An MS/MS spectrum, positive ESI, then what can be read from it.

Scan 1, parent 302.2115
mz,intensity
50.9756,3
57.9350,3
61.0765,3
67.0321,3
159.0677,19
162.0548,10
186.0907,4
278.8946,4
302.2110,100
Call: Best ion formula, uncertain: C19H28NO2+. Observed at 7.1 min.

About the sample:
Organism or sample type: Pseudomonas aeruginosa
Acquired on: Q Exactive
Preparation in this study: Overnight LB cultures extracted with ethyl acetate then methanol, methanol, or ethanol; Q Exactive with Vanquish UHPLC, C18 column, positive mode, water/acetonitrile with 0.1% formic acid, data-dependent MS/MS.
This injection: health: cystic fibrosis clinical isolate; strain: isolate VVP8; extract: ethyl acetate then methanol; medium: Lysogeny Broth (LB); material: culture
Study: P aeruginosa specialized metabolome
